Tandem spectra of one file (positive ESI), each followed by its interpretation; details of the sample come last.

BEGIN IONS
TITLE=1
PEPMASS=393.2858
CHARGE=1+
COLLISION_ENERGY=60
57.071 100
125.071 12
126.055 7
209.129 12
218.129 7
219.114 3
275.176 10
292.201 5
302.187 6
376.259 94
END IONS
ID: Likely CC(C)(C)C(=O)Nc1cc(NC(=O)C(C)(C)C)cc(NC(=O)C(C)(C)C)c1 (C21H33N3O3, [M+NH4]+). Elutes at 6.0 min.
Ranked candidates for C21H33N3O3 [M+NH4]+: 0.71 CC(C)(C)C(=O)Nc1cc(NC(=O)C(C)(C)C)cc(NC(=O)C(C)(C)C)c1; 0.03 CC(C)CC(=O)Nc1cc(NC(=O)C(C)(C)C)cc(NC(=O)C(C)(C)C)c1; 0.26 other
Annotated peaks: m/z 57.071 C4H9+ (piece *C(C)(C)C); m/z 125.071 C6H9N2O+; m/z 126.055 C6H8NO2+; m/z 218.129 C12H16N3O+

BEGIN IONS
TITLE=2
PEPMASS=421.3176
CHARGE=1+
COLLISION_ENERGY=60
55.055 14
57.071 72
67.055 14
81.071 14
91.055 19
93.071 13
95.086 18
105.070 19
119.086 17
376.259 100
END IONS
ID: By mass alone: 119.086 C9H11+, 105.070 C8H9+, 95.086 C7H11+, 93.071 C7H9+, 91.055 C7H7+, 81.071 C6H9+, 67.055 C5H7+. Elutes at 6.0 min.

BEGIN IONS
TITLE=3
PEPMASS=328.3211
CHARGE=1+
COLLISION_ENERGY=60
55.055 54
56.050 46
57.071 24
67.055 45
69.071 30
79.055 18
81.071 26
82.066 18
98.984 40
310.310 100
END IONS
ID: C20H42NO2+; most likely C20H41NO2 as [M+H]+. No structure assigned. Class: Organooxygen compounds. Elutes at 6.5 min.
Annotated peaks: m/z 55.055 C4H7+; m/z 56.050 C3H6N+; m/z 57.071 C4H9+; m/z 67.055 C5H7+; m/z 69.071 C5H9+; m/z 79.055 C6H7+; m/z 81.071 C6H9+; m/z 82.066 C5H8N+

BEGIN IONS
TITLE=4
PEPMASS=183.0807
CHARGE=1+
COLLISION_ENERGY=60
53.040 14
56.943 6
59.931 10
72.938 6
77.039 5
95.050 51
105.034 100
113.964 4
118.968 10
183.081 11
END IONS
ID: Likely Benzophenone, O=C(c1ccccc1)c1ccccc1 (C13H10O, [M+H]+). Class: Benzene and substituted derivatives. Elutes at 6.3 min.
Ranked candidates for C13H10O [M+H]+: 0.89 Benzophenone, O=C(c1ccccc1)c1ccccc1; 0.11 other
Annotated peaks: m/z 53.040 C4H5+; m/z 77.039 C6H5+ phenyl; m/z 95.050 C6H7O+ (C7H4 lost); m/z 105.034 C7H5O+ benzoyl; m/z 183.081 precursor

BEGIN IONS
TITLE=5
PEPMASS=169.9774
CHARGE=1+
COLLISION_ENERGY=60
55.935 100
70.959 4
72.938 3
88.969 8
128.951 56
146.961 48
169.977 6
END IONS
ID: Reads as inorganic or metal-containing ion. Elutes at 6.6 min.

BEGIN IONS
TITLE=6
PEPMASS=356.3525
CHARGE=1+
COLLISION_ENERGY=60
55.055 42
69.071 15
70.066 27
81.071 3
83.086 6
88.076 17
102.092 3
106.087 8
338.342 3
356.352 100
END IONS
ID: [M+H]+ of C22H45NO2; a weak lead is n-oleyldiethanolamine, CCCCCCCCC=CCCCCCCCCN(CCO)CCO or something close to it. Elutes at 6.4 min.
Ranked candidates for C22H45NO2 [M+H]+: 0.70 n-oleyldiethanolamine, CCCCCCCCC=CCCCCCCCCN(CCO)CCO; 0.30 other
Annotated peaks: m/z 55.055 C4H7+; m/z 69.071 C5H9+; m/z 70.066 C4H8N+; m/z 81.071 C6H9+; m/z 83.086 C6H11+; m/z 88.076 C4H10NO+; m/z 102.092 C5H12NO+; m/z 106.087 C4H12NO2+; m/z 356.352 precursor

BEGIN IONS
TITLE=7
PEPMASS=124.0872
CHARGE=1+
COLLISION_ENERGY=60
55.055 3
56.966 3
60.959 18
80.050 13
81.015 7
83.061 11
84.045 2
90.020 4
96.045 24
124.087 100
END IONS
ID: Ion formula probably C6H10N3+. The call may need more than this one scan. Elutes at 6.6 min.

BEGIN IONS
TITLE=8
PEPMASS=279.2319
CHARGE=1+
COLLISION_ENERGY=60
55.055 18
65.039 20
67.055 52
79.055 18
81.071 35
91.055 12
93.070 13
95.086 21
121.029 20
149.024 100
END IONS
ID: Composition C18H31O2+; not identified further. Class: Fatty Acyls. Elutes at 6.2 min.
Annotated peaks: m/z 55.055 C4H7+; m/z 65.039 C5H5+; m/z 67.055 C5H7+; m/z 79.055 C6H7+; m/z 81.071 C6H9+; m/z 91.055 C7H7+; m/z 93.070 C7H9+; m/z 95.086 C7H11+

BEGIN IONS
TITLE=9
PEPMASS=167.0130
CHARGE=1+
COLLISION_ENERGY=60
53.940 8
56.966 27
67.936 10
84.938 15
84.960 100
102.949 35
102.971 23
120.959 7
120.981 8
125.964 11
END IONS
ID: Reads as inorganic or metal-containing ion. This scan alone may not settle the call. Elutes at 6.3 min.

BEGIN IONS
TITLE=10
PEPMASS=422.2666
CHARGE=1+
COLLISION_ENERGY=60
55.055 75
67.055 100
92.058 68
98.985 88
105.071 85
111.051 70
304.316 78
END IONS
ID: Ion formula probably C20H41NO6P+. Elutes at 6.6 min.
Ranked candidates: 0.10 tributyl-(3-phosphonooxy-5-prop-2-enoyloxypentyl)azanium, C=CC(=O)OCCC(CC[N+](CCCC)(CCCC)CCCC)OP(=O)(O)O as [M]+; 0.03 CCC(C)COP(=O)(OCC(C)CC)OC1=CCC(C)(C2OCCO2)CC1 as [M+NH4]+; 0.87 other
Annotated peaks: m/z 55.055 C4H7+; m/z 67.055 C5H7+; m/z 98.985 H4O4P+; m/z 105.071 C8H9+

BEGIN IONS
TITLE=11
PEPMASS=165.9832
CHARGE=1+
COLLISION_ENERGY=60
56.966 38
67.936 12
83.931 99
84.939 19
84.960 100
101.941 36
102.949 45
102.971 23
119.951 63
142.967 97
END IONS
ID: Reads as inorganic or metal-containing ion. Elutes at 6.5 min.

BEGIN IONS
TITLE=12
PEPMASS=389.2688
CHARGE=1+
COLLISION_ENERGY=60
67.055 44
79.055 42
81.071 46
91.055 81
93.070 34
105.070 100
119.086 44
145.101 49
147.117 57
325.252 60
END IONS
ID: C24H37O4+; most likely C24H36O4 as [M+H]+. No structure assigned. Elutes at 6.2 min.
Ranked candidates for C24H36O4 [M+H]+: 0.20 3,12-Diketocholanic acid, CC(CCC(=O)O)C1CCC2C3CCC4CC(=O)CCC4(C)C3CC(=O)C12C; 0.80 other
Annotated peaks: m/z 67.055 C5H7+; m/z 79.055 C6H7+; m/z 81.071 C6H9+; m/z 91.055 C7H7+; m/z 93.070 C7H9+; m/z 105.070 C8H9+; m/z 119.086 C9H11+; m/z 145.101 C11H13+; m/z 147.117 C11H15+

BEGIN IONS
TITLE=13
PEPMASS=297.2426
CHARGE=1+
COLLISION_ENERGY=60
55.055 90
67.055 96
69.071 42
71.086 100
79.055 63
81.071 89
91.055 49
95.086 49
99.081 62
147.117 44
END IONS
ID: Tentatively the lipid FA 18:2;O (C18H32O3, [M+H]+). Elutes at 6.3 min.
Annotated peaks: m/z 55.055 C4H7+; m/z 67.055 C5H7+; m/z 69.071 C5H9+; m/z 71.086 C5H11+; m/z 79.055 C6H7+; m/z 81.071 C6H9+; m/z 91.055 C7H7+; m/z 95.086 C7H11+; m/z 99.081 C6H11O+; m/z 147.117 C11H15+

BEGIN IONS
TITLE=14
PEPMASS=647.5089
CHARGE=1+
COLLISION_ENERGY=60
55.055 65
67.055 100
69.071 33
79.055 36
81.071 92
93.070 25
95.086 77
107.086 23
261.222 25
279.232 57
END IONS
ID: By mass alone: 107.086 C8H11+, 95.086 C7H11+, 93.070 C7H9+, 81.071 C6H9+, 79.055 C6H7+, 69.071 C5H9+, 67.055 C5H7+. Elutes at 5.9 min.

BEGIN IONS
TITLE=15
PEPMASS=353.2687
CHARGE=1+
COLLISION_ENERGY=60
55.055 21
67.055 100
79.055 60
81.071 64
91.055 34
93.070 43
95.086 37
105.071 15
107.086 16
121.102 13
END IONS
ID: Probably MG 18:3, C21H36O4, as [M+H]+. Elutes at 6.6 min.
Annotated peaks: m/z 55.055 C4H7+; m/z 67.055 C5H7+; m/z 79.055 C6H7+; m/z 81.071 C6H9+; m/z 91.055 C7H7+; m/z 93.070 C7H9+; m/z 95.086 C7H11+; m/z 105.071 C8H9+; m/z 107.086 C8H11+; m/z 121.102 C9H13+

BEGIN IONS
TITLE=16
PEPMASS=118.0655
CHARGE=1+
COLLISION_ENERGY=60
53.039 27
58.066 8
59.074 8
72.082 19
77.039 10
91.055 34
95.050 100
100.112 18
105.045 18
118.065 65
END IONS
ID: Composition C8H8N+; not identified further. Elutes at 6.4 min.

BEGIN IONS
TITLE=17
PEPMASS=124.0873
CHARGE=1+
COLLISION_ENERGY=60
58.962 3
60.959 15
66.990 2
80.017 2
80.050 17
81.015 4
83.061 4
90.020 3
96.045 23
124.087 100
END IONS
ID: Ion formula probably C6H10N3+. The call may need more than this one scan. Elutes at 6.2 min.

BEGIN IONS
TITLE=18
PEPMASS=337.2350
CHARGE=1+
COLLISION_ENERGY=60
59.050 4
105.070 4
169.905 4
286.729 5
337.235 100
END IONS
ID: Composition C18H34NaO4+; not identified further. This ion alone may not settle the call. Elutes at 6.3 min.

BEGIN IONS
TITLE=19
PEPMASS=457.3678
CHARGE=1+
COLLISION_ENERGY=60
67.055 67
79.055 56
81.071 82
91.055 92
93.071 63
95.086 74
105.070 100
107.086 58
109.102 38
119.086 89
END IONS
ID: By mass alone: 119.086 C9H11+, 109.102 C8H13+, 107.086 C8H11+, 105.070 C8H9+, 95.086 C7H11+, 93.071 C7H9+, 91.055 C7H7+, 81.071 C6H9+, 79.055 C6H7+, 67.055 C5H7+. Elutes at 6.1 min.

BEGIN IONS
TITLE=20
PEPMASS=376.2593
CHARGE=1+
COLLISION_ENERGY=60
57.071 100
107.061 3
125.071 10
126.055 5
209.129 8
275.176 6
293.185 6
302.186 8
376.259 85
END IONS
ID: Likely CC(C)(C)C(=O)Nc1cc(NC(=O)C(C)(C)C)cc(NC(=O)C(C)(C)C)c1 (C21H33N3O3, [M+H]+). Class: Benzene and substituted derivatives. Elutes at 6.0 min.
Ranked candidates for C21H33N3O3 [M+H]+: 0.74 CC(C)(C)C(=O)Nc1cc(NC(=O)C(C)(C)C)cc(NC(=O)C(C)(C)C)c1; 0.26 other
Annotated peaks: m/z 57.071 C4H9+ (piece *C(C)(C)C); m/z 125.071 C6H9N2O+; m/z 126.055 C6H8NO2+; m/z 209.129 C11H17N2O2+; m/z 275.176 C16H23N2O2+ (piece *c1cc(NC(=O)C(C)(C)C)cc(NC(=O)C(C)(C)C)c1); m/z 376.259 precursor

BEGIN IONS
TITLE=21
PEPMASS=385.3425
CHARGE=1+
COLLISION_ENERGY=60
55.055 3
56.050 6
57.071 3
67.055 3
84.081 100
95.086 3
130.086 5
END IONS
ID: C22H45N2O3+; most likely C22H44N2O3 as [M+H]+. No structure assigned. Class: Carboxylic acids and derivatives. Elutes at 6.4 min.
Ranked candidates for C22H44N2O3 [M+H]+: 0.18 2-amino-6-(hexadecanoylamino)hexanoic acid, CCCCCCCCCCCCCCCC(=O)NCCCCC(N)C(=O)O; 0.12 Lys-C16:0, CCCCCCCCCCCCCCCC(=O)NC(CCCCN)C(=O)O; 0.70 other
Annotated peaks: m/z 56.050 C3H6N+; m/z 84.081 C5H10N+; m/z 130.086 C6H12NO2+

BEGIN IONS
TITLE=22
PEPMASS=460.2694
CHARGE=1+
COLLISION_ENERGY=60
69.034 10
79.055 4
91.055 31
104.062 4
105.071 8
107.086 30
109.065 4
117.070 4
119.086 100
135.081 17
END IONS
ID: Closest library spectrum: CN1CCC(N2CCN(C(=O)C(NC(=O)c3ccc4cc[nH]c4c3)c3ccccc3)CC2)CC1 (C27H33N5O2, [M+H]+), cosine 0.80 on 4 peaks; too weak to name it. Tentative formulas, best first: C26H38NO6+ (score 0.88, explains 95%). Under C26H38NO6+: fragments: 135.081 C9H11O+, 119.086 C9H11+, 107.086 C8H11+, 105.071 C8H9+, 91.055 C7H7+, 79.055 C6H7+, 69.034 C4H5O+. Elutes at 6.1 min.

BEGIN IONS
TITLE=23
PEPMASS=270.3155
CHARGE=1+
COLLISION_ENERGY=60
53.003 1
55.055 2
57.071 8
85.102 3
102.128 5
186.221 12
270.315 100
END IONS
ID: Composition C18H40N+; not identified further. Class: Organonitrogen compounds. Elutes at 5.9 min.
Annotated peaks: m/z 55.055 C4H7+; m/z 57.071 C4H9+; m/z 85.102 C6H13+; m/z 102.128 C6H16N+; m/z 270.315 precursor

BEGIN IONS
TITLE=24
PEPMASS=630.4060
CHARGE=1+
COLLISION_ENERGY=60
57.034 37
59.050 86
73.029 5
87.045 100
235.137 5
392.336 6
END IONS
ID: By mass alone: 87.045 C4H7O2+, 59.050 C3H7O+. Elutes at 6.2 min.

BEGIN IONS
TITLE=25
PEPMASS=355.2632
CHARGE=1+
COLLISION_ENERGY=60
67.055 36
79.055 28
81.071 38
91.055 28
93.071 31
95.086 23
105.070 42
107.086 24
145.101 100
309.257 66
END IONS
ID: Tentatively 12-Ketolithocholic acid, CC(CCC(=O)O)C1CCC2C3CCC4CC(O)CCC4(C)C3CC(=O)C12C (C24H38O4, [M+H-2H2O]+). Class: Steroids and steroid derivatives. Elutes at 6.0 min.
Ranked candidates for C24H38O4 [M+H-2H2O]+: 0.67 12-Ketolithocholic acid, CC(CCC(=O)O)C1CCC2C3CCC4CC(O)CCC4(C)C3CC(=O)C12C; 0.33 other
Annotated peaks: m/z 67.055 C5H7+; m/z 79.055 C6H7+; m/z 81.071 C6H9+; m/z 91.055 C7H7+; m/z 93.071 C7H9+; m/z 95.086 C7H11+; m/z 105.070 C8H9+; m/z 107.086 C8H11+; m/z 145.101 C11H13+

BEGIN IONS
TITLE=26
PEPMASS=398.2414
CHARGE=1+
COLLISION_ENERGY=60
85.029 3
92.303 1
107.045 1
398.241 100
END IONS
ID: Tentatively CC(C)(C)C(=O)Nc1cc(NC(=O)C(C)(C)C)cc(NC(=O)C(C)(C)C)c1 (C21H33N3O3, [M+Na]+). This ion alone may not settle the call. Elutes at 6.0 min.
Annotated peaks: m/z 85.029 C4H5O2+; m/z 107.045 C2H7N2O3+; m/z 398.241 precursor

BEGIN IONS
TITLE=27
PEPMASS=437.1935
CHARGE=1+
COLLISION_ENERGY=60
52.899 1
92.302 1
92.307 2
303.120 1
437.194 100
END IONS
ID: Ion formula probably C24H30NaO6+. This scan alone may not settle the call. Elutes at 6.1 min.

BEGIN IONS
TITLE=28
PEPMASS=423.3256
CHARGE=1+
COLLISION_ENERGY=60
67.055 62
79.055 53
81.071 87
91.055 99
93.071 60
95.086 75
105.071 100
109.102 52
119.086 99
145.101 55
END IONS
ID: By mass alone: 145.101 C11H13+, 119.086 C9H11+, 109.102 C8H13+, 105.071 C8H9+, 95.086 C7H11+, 93.071 C7H9+, 91.055 C7H7+, 81.071 C6H9+, 79.055 C6H7+, 67.055 C5H7+. Elutes at 6.3 min.

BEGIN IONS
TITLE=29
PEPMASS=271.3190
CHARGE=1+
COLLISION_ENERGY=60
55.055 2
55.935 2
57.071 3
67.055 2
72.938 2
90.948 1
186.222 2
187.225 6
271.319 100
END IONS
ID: Composition C18H40N+; not identified further. What was isolated is the M+1 isotope of that ion. Elutes at 6.3 min.

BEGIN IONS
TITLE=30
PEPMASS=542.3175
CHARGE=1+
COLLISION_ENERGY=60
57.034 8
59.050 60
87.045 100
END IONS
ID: Ion formula probably C24H48NO12+. Elutes at 6.3 min.
Annotated peaks: m/z 57.034 C3H5O+; m/z 59.050 C3H7O+; m/z 87.045 C4H7O2+

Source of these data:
Instrument: Thermo Q Exactive Orbitrap
Run type: pooled QC
Sample: material: Feces; chromatography: Reversed phase; ACQUITY UPLC HSS T3 (100 x 2.1mm, 1.8um); duration: 2 weeks
Project: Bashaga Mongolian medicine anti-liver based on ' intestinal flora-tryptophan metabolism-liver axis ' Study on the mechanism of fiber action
